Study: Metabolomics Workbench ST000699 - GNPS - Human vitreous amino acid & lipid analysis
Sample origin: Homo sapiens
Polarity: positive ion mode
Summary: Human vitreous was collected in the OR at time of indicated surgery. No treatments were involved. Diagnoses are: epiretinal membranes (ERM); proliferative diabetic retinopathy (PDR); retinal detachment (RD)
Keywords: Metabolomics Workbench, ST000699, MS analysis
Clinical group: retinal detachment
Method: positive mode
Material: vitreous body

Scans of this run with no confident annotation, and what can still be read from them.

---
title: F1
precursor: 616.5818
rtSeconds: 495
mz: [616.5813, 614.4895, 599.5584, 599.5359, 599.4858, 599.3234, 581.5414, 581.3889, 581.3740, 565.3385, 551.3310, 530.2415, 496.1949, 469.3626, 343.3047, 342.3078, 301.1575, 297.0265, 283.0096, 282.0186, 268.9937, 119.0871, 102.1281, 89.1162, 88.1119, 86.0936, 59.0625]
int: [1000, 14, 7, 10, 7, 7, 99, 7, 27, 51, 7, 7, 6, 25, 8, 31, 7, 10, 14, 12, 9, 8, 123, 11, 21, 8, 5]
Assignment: Fragments with one fitting formula: 102.1281 C6H16N+, 88.1119 C5H14N+.

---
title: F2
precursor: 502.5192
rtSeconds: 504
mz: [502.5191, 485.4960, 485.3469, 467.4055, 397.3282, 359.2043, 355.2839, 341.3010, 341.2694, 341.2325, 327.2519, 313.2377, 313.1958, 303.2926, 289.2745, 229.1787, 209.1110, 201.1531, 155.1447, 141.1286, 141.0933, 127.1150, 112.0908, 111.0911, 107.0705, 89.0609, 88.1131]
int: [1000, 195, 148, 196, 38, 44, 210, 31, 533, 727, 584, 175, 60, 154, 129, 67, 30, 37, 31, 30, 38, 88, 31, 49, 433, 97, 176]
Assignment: Best ion formula, uncertain: C31H68NO3+.

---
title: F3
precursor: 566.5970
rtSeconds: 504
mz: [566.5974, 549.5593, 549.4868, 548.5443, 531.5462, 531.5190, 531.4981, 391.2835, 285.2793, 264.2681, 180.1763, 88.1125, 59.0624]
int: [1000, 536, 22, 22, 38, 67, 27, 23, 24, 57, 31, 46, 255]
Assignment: Reads as inorganic or metal-containing ion. This scan alone may not settle the call. Confidence 0.71.

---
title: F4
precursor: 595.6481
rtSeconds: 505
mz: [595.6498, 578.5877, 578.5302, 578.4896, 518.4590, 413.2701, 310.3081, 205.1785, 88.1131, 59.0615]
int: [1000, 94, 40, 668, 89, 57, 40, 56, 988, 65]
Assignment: Fragments with one fitting formula: 88.1131 C5H14N+, 59.0615 C2H7N2+.

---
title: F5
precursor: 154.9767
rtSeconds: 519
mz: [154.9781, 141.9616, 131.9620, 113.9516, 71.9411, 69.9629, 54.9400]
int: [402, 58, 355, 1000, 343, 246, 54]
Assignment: Reads as inorganic or metal-containing ion. Confidence 0.80.

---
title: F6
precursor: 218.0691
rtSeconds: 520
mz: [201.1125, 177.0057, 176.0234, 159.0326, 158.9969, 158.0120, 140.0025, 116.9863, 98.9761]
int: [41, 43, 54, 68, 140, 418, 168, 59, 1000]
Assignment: Probably not a sample metabolite as such: calcium adduct ion, CaC7H16NO4+. Confidence 0.62.

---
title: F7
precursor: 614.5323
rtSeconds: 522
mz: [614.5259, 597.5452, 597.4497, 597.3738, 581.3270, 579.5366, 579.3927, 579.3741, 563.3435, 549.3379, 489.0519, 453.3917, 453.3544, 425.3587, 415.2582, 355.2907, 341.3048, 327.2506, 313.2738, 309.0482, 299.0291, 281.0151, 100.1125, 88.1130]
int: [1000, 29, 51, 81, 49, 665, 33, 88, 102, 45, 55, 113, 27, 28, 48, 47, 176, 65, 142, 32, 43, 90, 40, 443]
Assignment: Fragments with one fitting formula: 100.1125 C6H14N+, 88.1130 C5H14N+.

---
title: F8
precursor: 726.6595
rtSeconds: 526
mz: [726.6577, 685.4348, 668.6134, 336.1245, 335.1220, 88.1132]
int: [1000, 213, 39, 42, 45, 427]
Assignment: Best ion formula, uncertain: C44H88NO6+. This scan alone may not settle the call.

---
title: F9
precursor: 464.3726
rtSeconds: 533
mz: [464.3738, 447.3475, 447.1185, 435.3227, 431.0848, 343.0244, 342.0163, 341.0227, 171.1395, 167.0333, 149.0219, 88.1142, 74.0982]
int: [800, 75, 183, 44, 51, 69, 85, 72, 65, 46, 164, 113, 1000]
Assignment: Best ion formula, uncertain: C28H50NO4+. This scan alone may not settle the call. Much of the strong signal is not assigned to this ion.

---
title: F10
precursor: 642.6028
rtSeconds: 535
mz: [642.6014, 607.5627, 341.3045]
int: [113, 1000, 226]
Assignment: Best ion formula, uncertain: C39H80NO5+.
Fragment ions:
642.6014 = C39H80NO5+ precursor
607.5627 = C39H75O4+ (H2O + NH3 lost)
341.3045 = C21H41O3+

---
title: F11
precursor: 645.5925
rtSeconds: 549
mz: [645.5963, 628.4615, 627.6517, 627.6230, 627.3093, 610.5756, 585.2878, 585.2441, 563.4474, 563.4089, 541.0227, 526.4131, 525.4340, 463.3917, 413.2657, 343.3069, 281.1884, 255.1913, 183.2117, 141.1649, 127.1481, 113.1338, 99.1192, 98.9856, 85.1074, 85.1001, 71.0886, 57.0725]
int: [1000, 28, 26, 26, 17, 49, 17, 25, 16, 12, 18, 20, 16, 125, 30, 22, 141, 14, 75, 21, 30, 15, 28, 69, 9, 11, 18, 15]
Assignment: Best ion formula, uncertain: C39H82O4P+. This scan alone may not settle the call.

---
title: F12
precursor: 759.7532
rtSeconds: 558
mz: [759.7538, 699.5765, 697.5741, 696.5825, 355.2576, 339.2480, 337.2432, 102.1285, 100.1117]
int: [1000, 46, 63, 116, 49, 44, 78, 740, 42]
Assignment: Fragments with one fitting formula: 102.1285 C6H16N+, 100.1117 C6H14N+.

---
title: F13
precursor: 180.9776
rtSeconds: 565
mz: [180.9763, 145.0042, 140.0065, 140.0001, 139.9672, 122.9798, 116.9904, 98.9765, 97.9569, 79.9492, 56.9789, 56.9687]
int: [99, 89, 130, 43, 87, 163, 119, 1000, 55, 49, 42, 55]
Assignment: Reads as inorganic or metal-containing ion. Confidence 0.80.

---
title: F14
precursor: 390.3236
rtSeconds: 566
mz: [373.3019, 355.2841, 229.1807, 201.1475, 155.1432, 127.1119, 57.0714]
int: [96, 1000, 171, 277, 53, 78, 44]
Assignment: Best ion formula, uncertain: C21H44NO5+.
Fragment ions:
355.2841 = C21H39O4+ (H2O + NH3 lost)
229.1807 = C13H25O3+
201.1475 = C11H21O3+
155.1432 = C10H19O+
127.1119 = C8H15O+

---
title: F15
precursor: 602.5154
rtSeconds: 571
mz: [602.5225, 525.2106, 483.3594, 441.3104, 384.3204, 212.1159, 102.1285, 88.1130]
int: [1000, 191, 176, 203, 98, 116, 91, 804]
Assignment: Best ion formula, uncertain: C35H70NO6+. The selected precursor is its M+2 isotope peak. Confidence 0.80.

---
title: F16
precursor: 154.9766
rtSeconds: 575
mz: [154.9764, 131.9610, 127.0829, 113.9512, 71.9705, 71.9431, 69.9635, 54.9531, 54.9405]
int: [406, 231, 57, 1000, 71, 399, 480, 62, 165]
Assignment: Reads as inorganic or metal-containing ion. Confidence 0.80.

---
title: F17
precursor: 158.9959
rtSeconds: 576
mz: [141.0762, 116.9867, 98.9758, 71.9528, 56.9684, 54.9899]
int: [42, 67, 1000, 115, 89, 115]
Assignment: Reads as inorganic or metal-containing ion. Confidence 0.80.

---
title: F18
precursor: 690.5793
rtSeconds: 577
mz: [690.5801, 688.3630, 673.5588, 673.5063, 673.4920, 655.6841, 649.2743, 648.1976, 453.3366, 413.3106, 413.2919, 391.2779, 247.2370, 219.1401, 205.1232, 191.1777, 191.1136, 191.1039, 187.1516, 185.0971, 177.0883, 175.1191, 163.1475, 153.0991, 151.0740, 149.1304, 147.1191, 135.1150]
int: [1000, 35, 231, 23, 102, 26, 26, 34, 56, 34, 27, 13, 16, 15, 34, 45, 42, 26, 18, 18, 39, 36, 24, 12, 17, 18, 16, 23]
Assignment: Fragments with one fitting formula: 163.1475 C12H19+.

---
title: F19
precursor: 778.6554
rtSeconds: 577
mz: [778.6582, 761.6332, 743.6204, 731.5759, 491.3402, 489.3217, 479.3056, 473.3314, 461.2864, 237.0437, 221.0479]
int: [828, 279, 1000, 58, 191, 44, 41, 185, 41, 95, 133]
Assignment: Losses from the precursor: NH3 to 761.6332, H2O + NH3 to 743.6204.
